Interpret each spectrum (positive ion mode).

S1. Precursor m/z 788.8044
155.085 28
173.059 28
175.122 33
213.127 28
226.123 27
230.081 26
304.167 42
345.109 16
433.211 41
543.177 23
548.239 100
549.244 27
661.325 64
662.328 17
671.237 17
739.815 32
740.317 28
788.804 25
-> Unknown. Eluted at 188 s.

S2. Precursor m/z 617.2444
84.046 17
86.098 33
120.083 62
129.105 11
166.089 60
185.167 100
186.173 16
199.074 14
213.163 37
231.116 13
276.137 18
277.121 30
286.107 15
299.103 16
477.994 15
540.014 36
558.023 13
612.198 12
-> Small ions: 129.105 C6H13N2O+, 86.098 C5H12N+, 84.046 C4H6NO+. Eluted at 193 s.

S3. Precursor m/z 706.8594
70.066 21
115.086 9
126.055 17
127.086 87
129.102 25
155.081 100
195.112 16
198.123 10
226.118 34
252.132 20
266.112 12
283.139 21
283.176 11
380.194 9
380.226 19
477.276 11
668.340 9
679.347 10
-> Small ions: 115.086 C5H11N2O+, 70.066 C4H8N+. Eluted at 161 s.

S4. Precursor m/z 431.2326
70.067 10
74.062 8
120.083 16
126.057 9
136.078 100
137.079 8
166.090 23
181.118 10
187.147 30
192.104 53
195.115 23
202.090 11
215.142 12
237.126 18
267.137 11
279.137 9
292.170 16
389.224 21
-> Mass differences fit C2H2O to 389.224. Small ions: 126.057 C6H8NO2+, 74.062 C3H8NO+, 70.067 C4H8N+. Eluted at 195 s.

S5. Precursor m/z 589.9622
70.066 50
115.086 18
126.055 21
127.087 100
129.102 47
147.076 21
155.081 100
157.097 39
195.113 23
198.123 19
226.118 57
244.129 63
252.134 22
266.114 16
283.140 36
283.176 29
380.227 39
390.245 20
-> Small ions: 115.086 C5H11N2O+, 70.066 C4H8N+. Eluted at 159 s.

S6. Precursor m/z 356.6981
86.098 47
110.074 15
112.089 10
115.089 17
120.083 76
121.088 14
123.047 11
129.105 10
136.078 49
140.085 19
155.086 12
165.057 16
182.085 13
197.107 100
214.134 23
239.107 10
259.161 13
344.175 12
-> Small ions: 86.098 C5H12N+. Eluted at 190 s.

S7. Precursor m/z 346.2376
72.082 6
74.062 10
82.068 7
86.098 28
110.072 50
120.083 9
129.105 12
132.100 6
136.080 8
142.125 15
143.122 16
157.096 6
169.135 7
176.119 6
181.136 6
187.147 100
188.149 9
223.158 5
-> Ion C16H32N3O5+, likely [M+H]+ of C16H31N3O5; structure open. This scan alone may not settle the call. (p = 0.85). Eluted at 195 s.
Chance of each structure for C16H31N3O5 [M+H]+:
Thr-Ile-Leu, CCC(C)C(NC(=O)C(N)C(C)O)C(=O)NC(CC(C)C)C(=O)O (0.08)
Thr-Ile-Ile, CCC(C)C(NC(=O)C(NC(=O)C(N)C(C)O)C(C)CC)C(=O)O (0.06)
Thr-Leu-Ile, CCC(C)C(NC(=O)C(CC(C)C)NC(=O)C(N)C(C)O)C(=O)O (0.04)
Thr-Leu-Leu, CC(C)CC(NC(=O)C(CC(C)C)NC(=O)C(N)C(C)O)C(=O)O (0.04)
none of these (0.78)
Assigned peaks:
187.147: C9H19N2O2+
181.136: C10H17N2O+
176.119: C10H14N3+
169.135: C9H17N2O+
120.083: C8H10N+
110.072: C5H8N3+
86.098: C5H12N+
74.062: C3H8NO+
72.082: C4H10N+

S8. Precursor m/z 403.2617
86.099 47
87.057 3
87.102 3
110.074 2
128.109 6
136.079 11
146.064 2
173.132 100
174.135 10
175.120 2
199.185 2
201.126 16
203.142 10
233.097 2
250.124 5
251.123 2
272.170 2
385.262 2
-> Formula candidates: C20H39N2O4S+ (score 0.13, explains 82%). Small ions: 86.099 C5H12N+. Eluted at 186 s.

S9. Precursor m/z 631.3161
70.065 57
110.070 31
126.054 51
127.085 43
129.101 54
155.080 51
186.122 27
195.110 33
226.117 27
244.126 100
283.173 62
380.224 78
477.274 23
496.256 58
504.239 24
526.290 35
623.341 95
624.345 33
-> Small ions: 70.065 C4H8N+. Eluted at 162 s.

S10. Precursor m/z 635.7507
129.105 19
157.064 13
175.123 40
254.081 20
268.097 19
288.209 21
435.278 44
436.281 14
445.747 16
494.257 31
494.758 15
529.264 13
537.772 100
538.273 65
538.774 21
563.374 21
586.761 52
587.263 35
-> Mass differences fit H3PO4 to 537.772. Eluted at 190 s.

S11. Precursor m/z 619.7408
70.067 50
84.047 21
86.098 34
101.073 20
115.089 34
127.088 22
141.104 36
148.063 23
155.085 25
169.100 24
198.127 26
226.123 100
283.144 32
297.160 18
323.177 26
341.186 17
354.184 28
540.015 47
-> Small ions: 141.104 C7H13N2O+, 115.089 C5H11N2O+, 86.098 C5H12N+, 70.067 C4H8N+. Eluted at 182 s.

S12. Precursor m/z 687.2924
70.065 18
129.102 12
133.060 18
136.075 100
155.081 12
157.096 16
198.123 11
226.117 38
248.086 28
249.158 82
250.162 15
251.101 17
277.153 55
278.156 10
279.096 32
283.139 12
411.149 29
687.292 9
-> Ion C32H43N6O11+, likely [M+H]+ of C32H42N6O11; structure open. This scan alone may not settle the call. (p = 0.84). Eluted at 178 s.
Chance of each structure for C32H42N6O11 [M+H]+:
CC(C)CC(NC(=O)C(N)Cc1ccc(O)cc1)C(=O)NC(Cc1ccc(O)cc1)C(=O)NC(CC(=O)O)C(=O)NC(CC(N)=O)C(=O)O (0.30)
CCC(C)C(NC(=O)C(N)Cc1ccc(O)cc1)C(=O)NC(Cc1ccc(O)cc1)C(=O)NC(CC(=O)O)C(=O)NC(CC(N)=O)C(=O)O (in silico) (0.04)
none of these (0.66)
Assigned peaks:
136.075: C8H10NO+
129.102: C6H13N2O+
70.065: C4H8N+

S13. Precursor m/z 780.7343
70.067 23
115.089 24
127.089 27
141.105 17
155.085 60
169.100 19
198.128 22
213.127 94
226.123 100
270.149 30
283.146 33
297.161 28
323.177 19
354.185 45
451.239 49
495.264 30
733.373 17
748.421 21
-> Small ions: 70.067 C4H8N+. Eluted at 185 s.

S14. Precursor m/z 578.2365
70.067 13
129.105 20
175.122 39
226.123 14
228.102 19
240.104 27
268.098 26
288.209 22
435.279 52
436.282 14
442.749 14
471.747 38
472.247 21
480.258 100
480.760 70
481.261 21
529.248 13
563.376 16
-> Mass differences fit H3PO4 to 480.258. Small ions: 70.067 C4H8N+. Eluted at 185 s.

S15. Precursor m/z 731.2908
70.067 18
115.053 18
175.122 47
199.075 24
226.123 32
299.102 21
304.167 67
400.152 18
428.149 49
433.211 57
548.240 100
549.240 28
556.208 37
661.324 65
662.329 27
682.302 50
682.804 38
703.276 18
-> Small ions: 70.067 C4H8N+. Eluted at 187 s.

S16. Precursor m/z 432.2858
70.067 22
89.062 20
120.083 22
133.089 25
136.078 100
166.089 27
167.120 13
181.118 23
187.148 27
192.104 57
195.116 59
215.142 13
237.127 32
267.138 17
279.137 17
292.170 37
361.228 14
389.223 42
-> Ion formula probably C18H42NO10+. (p = 0.76). Eluted at 193 s.
Assigned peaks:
237.127: C17H17O+
215.142: C15H19O+
195.116: C15H15+
192.104: C11H14NO2+
187.148: C14H19+
166.089: C9H12NO2+
89.062: C4H9O2+

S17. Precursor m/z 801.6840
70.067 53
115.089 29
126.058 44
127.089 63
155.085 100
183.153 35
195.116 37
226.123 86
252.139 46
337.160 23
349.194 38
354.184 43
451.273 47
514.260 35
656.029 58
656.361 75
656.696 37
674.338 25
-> Small ions: 115.089 C5H11N2O+. Eluted at 185 s.

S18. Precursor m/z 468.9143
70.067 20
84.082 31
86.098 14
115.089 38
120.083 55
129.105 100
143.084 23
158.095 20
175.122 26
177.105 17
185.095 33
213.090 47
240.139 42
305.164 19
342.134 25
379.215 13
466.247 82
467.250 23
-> Small ions: 115.089 C5H11N2O+, 86.098 C5H12N+, 84.082 C5H10N+, 70.067 C4H8N+. Eluted at 194 s.

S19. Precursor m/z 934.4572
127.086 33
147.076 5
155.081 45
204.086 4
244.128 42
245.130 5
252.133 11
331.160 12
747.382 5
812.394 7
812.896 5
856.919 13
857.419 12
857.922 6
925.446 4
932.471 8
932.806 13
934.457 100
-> Small ions: 147.076 C5H11N2O3+. Eluted at 161 s.

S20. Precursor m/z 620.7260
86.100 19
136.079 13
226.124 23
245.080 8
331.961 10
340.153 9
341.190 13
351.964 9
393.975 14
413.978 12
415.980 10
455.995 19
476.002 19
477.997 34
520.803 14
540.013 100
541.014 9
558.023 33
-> Likely inorganic or metal-containing ion. This scan alone may not settle the call. (p = 0.70). Eluted at 187 s.

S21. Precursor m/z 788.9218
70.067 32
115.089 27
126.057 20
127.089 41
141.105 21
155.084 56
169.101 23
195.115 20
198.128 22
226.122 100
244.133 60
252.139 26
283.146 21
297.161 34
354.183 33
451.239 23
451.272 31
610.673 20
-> Small ions: 127.089 C6H11N2O+, 70.067 C4H8N+. Eluted at 181 s.

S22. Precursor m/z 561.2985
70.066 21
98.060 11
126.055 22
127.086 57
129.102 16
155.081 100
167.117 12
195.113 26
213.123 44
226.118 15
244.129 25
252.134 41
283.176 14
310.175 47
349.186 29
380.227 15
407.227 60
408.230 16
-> Ion C27H41N6O7+, likely [M+H]+ of C27H40N6O7; structure open. Class: Polypeptides. This scan alone may not settle the call. (p = 0.81). Eluted at 160 s.
Chance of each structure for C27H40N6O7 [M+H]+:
NCC(=O)N1CCCC1C(=O)N1CCCC1C(=O)N1CCCC1C(=O)N1CCCC1C(=O)N1CCCC1C(=O)O (0.30)
none of these (0.70)
Assigned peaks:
226.118: C10H16N3O3+
213.123: C10H17N2O3+
195.113: C10H15N2O2+
155.081: C7H11N2O2+
129.102: C6H13N2O+
127.086: C6H11N2O+
126.055: C6H8NO2+
98.060: C5H8NO+
70.066: C4H8N+

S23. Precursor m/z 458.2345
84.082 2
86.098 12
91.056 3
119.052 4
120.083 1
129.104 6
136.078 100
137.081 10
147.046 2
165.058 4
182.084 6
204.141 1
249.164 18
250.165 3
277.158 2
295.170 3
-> Formula candidates: C26H36NO4S+ (score 0.19, explains 94%). Small ions: 129.104 C6H13N2O+, 86.098 C5H12N+. Eluted at 193 s.

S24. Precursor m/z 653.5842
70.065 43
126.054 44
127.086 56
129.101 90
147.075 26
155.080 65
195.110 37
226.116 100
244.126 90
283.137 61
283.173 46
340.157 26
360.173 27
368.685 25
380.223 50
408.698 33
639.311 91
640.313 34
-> Small ions: 70.065 C4H8N+. Eluted at 162 s.

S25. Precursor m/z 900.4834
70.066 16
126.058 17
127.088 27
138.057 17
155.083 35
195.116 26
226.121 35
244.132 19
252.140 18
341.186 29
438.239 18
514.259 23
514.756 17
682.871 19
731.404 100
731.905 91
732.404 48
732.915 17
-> Small ions: 70.066 C4H8N+. Eluted at 196 s.

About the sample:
Source: Homo sapiens
Mass spectrometer: maXis
Sample: time: time point 5; extract: methanol; material: saliva
Title: SEED - Saliva Metabolomics
